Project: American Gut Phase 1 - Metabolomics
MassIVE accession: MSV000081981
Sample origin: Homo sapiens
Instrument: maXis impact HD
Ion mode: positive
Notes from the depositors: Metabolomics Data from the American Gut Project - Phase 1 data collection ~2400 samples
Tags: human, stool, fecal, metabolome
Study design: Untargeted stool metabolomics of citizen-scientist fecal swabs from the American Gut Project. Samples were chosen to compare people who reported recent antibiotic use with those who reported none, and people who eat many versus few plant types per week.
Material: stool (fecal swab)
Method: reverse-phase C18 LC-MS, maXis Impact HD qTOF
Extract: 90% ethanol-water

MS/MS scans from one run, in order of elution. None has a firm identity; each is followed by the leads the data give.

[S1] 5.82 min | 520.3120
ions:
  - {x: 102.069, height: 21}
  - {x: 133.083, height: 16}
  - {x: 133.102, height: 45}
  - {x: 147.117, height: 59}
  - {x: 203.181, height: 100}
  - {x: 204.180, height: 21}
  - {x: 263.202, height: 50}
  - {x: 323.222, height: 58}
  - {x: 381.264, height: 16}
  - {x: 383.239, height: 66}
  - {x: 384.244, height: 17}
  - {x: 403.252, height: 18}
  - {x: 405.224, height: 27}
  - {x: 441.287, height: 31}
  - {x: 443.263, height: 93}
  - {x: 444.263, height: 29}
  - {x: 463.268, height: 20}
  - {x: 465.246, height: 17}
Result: The ion is C25H46NO10+. A better scan would help confirm this.

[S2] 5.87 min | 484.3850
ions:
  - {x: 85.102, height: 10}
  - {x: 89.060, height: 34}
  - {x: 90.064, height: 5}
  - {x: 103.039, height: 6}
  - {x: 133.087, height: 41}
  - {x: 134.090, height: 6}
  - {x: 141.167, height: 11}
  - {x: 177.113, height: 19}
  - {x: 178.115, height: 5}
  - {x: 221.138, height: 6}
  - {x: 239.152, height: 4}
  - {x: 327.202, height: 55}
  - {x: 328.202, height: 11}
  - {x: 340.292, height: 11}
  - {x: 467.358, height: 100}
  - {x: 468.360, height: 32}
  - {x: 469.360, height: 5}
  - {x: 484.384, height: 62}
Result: Tentatively CCCCCCCCCCOCCOCCOCCOCCOCCOCCOCCO or a related isomer (C24H50O8, [M+NH4]+). Likely class: Organooxygen compounds. Confidence 0.57.
Peaks: 85.102 = C6H13+; 89.060 = C4H9O2+; 103.039 = C4H7O3+; 177.113 = C8H17O4+; 221.138 = C10H21O5+; 327.202 = C14H31O8+; 467.358 = C24H51O8+ loss of NH3; 484.384 = C24H54NO8+ precursor
Chance of each structure for C24H50O8 [M+NH4]+: CCCCCCCCCCOCCOCCOCCOCCOCCOCCOCCO 57%; CC(C)CCCCCCCOCCOCCOCCOCCOCCOCCOCCO 6%; other 37%

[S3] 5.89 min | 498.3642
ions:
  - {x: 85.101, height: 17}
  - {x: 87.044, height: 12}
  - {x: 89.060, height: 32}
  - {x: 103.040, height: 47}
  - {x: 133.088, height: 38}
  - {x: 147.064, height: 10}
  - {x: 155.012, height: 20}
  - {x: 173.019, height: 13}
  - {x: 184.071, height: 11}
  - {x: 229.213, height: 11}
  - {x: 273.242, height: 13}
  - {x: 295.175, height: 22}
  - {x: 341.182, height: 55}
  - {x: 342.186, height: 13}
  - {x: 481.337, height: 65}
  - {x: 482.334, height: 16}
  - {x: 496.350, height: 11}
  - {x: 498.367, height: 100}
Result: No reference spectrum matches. No formula scored well. Mass differences fit NH3 to 481.337. By mass alone: 103.040 C4H7O3+, 89.060 C4H9O2+, 87.044 C4H7O2+, 85.101 C6H13+. Possible markers: 89.060 (polyethylene glycol unit).

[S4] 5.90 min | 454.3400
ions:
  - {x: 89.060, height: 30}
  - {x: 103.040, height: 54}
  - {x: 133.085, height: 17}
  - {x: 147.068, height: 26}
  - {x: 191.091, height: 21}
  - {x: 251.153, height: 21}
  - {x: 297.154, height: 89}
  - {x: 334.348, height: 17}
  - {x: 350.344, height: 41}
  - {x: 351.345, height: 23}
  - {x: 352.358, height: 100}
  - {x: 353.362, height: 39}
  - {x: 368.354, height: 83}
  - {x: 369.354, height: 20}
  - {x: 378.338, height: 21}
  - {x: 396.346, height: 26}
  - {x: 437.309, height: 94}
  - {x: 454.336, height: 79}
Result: Ion formula probably C22H48NO8+. This spectrum alone may not be enough to confirm it.

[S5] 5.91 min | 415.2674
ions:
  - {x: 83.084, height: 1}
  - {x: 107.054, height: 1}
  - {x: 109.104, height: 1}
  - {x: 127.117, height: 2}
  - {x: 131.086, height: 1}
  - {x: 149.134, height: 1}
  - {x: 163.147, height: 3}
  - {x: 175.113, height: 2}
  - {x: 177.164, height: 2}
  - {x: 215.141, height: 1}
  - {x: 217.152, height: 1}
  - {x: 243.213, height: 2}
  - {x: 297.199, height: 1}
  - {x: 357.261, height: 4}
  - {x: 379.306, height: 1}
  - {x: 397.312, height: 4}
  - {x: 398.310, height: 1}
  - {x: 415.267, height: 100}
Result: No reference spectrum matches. No formula scored well. By mass alone: 163.147 C12H19+, 131.086 C10H11+.

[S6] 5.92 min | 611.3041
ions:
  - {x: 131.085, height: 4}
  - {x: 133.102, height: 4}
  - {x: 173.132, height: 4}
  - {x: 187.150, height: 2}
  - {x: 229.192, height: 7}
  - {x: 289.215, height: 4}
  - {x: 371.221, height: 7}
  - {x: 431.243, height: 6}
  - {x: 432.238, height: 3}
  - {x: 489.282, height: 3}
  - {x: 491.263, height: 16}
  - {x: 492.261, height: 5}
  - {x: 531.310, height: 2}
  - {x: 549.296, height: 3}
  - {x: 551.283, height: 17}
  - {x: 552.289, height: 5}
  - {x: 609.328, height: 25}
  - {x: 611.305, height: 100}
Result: Ion formula probably C29H48NaO12+. A better scan would help confirm this. Confidence 0.82.
Peaks: 131.085 = C10H11+; 173.132 = C13H17+; 289.215 = C19H29O2+; 371.221 = C21H32NaO4+; 611.305 = C29H48NaO12+ precursor

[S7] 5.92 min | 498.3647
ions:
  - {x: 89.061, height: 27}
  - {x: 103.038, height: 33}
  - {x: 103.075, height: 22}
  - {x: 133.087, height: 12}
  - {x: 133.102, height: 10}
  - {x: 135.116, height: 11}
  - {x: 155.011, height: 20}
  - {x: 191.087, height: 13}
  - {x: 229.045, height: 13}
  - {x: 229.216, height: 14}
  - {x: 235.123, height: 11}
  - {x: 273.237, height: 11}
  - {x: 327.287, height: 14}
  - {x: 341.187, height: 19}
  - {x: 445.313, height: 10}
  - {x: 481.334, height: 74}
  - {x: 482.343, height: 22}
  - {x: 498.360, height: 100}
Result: Tentatively CCCCCCCCCCOCCOCCOCCOCCOCCOCCOCC(=O)O or a related isomer (C24H48O9, [M+NH4]+). Likely class: Carboxylic acids and derivatives. A better scan would help confirm this. Confidence 0.68.
Peaks: 103.038 = C4H7O3+; 103.075 = C5H11O2+; 135.116 = C10H15+; 229.216 = C14H29O2+; 445.313 = C24H45O7+ loss of 2 H2O + NH3; 481.334 = C24H49O9+ loss of NH3; 498.360 = C24H52NO9+ precursor
Chance of each structure for C24H48O9 [M+NH4]+: CCCCCCCCCCOCCOCCOCCOCCOCCOCCOCC(=O)O 68%; other 32%

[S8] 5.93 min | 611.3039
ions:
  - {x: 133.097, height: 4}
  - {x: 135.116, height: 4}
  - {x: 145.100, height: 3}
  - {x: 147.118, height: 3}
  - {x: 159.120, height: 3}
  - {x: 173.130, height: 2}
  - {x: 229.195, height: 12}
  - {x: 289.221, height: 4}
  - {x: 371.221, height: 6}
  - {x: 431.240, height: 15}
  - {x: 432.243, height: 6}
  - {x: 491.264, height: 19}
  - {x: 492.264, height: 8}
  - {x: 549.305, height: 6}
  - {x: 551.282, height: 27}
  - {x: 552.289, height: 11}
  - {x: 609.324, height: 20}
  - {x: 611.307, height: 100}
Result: Ion formula probably C29H48NaO12+. A better scan would help confirm this. Confidence 0.81.
Peaks: 135.116 = C10H15+; 229.195 = C17H25+; 371.221 = C21H32NaO4+; 431.240 = C23H36NaO6+; 549.305 = C28H46NaO9+ loss of CH2O3; 551.282 = C27H44NaO10+ loss of C2H4O2; 611.307 = C29H48NaO12+ precursor
